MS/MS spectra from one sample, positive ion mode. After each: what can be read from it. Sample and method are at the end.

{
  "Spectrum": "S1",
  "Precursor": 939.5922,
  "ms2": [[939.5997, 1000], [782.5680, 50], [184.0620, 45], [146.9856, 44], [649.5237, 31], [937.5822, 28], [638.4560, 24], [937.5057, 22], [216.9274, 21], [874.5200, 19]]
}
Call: Tentative composition C51H88O13P+. This scan alone may not settle the call. Eluted at 517 s.

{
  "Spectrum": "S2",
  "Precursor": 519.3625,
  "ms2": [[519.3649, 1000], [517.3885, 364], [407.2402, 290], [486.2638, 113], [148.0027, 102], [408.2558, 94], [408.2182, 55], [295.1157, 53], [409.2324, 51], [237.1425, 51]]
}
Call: Tentative composition C29H52NaO6+. This scan alone may not settle the call. Eluted at 520 s.

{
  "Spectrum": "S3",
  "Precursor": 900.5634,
  "ms2": [[146.9850, 1000, "C4H4O4P+"], [717.4860, 667], [832.5870, 508], [773.5044, 428], [649.5229, 376], [833.5892, 352], [718.4987, 302], [841.4824, 249], [184.0767, 225, "C12H10NO+"], [774.5126, 153]]
}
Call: Tentative composition C49H84NNaO10P+. This ion alone may not settle the call. Eluted at 520 s.

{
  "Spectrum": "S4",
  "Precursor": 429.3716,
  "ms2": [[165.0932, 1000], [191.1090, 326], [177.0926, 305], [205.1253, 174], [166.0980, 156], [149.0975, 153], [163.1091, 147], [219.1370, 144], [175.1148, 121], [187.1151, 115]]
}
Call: Composition C29H49O2+; not identified further. This scan alone may not settle the call. Some main peaks are unassigned, so the spectrum may be mixed. Eluted at 529 s.

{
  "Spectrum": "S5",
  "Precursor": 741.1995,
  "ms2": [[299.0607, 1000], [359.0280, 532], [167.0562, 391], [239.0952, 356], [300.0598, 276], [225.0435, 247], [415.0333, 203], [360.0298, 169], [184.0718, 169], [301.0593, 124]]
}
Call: Likely siloxane background ion. Eluted at 535 s.

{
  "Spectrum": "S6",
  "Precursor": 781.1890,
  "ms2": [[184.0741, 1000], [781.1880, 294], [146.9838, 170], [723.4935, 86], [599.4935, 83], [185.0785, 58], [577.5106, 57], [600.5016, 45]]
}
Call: Likely siloxane background ion. This scan alone may not settle the call. Eluted at 536 s.

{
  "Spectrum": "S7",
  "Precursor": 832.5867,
  "ms2": [[649.5137, 1000], [146.9830, 831, "C4H4O4P+"], [184.0745, 563], [832.5845, 509, "precursor"], [773.5094, 398, "C43H75NaO8P+ (loss of C3H9N)"], [650.5183, 351], [774.5128, 260], [627.5383, 193], [830.5606, 171], [146.9564, 121]]
}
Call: Tentative composition C46H84NNaO8P+. Eluted at 543 s.

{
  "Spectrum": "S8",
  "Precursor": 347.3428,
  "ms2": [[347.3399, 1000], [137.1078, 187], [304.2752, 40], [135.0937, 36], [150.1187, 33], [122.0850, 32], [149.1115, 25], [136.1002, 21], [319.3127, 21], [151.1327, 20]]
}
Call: Neutral losses: C2H4 to 319.3127. Tentative formulas, best first: C23H43N2+ 0.56. If right, neutral C23H42N2, [M+H]+. If C23H43N2+: fragments: 319.3127 C21H39N2+, 137.1078 C8H13N2+. Eluted at 543 s.

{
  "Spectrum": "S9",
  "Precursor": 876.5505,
  "ms2": [[693.4911, 1000, "C47H65O4+ (loss of C3H15NNaO4P)"], [146.9849, 789, "C4H4O4P+"], [694.4939, 410], [817.4781, 339, "C47H71NaO8P+ (loss of C3H9N)"], [876.5432, 322, "precursor"], [184.0743, 288], [818.4828, 245], [695.4911, 161], [164.9957, 111], [782.5685, 104, "C49H77NNaO5+ (loss of CH3O3P)"]]
}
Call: Tentative composition C50H80NNaO8P+. Eluted at 547 s.

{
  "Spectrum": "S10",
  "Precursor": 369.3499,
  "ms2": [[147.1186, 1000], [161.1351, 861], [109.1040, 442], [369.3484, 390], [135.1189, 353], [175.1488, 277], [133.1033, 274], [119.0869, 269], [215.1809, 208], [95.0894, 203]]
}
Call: Composition C27H45+; not identified further. Some main peaks are unassigned, so the spectrum may be mixed. Eluted at 551 s.

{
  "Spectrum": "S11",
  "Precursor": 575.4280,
  "ms2": [[575.4290, 1000, "precursor"], [463.3005, 359, "C25H44NaO6+ (loss of C8H16)"], [351.1774, 99, "C17H28NaO6+"], [464.3084, 76], [465.3054, 36], [352.1858, 25], [239.0646, 18]]
}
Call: Likely formula C33H60O6 ([M+Na]+, ion C33H60NaO6+). This scan alone may not settle the call. Eluted at 554 s.
Ranked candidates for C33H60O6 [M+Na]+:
22% tris(2-ethylhexyl) cyclohexane-1,2,4-tricarboxylate, CCCCC(CC)COC(=O)C1CCC(C(=O)OCC(CC)CCCC)C(C(=O)OCC(CC)CCCC)C1
7% tris(2-ethylhexyl) cyclohexane-1,3,5-tricarboxylate, CCCCC(CC)COC(=O)C1CC(C(=O)OCC(CC)CCCC)CC(C(=O)OCC(CC)CCCC)C1
3% tris(2-ethylhexyl) cyclohexane-1,2,3-tricarboxylate, CCCCC(CC)COC(=O)C1CCCC(C(=O)OCC(CC)CCCC)C1C(=O)OCC(CC)CCCC
68% something else

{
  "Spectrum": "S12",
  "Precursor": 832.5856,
  "ms2": [[184.0743, 1000], [649.5202, 209], [146.9850, 131, "C4H4O4P+"], [773.5057, 105, "C43H75NaO8P+ (loss of C3H9N)"], [650.5220, 74], [185.0810, 64, "C9H13O4+"], [774.5164, 50], [628.5491, 49], [650.4732, 43]]
}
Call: Tentative composition C46H84NNaO8P+. Eluted at 565 s.

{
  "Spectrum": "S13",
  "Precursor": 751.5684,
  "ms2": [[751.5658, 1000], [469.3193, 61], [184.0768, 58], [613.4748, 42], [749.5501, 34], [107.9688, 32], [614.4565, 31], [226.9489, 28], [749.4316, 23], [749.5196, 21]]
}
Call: Tentative formulas, best first: C41H81N2NaO6P+ 0.09. Eluted at 572 s.

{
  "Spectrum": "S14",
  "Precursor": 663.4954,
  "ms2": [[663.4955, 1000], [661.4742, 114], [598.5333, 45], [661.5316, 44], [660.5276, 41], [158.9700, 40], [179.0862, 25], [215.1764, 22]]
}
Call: Tentative composition C36H72O8P+. This scan alone may not settle the call. Eluted at 574 s.

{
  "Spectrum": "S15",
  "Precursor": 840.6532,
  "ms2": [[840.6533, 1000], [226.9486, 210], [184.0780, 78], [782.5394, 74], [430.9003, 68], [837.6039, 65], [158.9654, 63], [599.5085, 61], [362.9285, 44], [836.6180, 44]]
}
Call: Tentative composition C48H90NO10+. This scan alone may not settle the call. Eluted at 580 s.

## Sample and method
Source given for the study: animalia
MS platform: maXis
Preparation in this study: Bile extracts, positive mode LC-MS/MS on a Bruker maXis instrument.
Material: bile
Method: positive mode LC-MS/MS, maXis
Title: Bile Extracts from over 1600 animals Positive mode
Keywords: Bile Acids, Animals, Bile Salts
Accession: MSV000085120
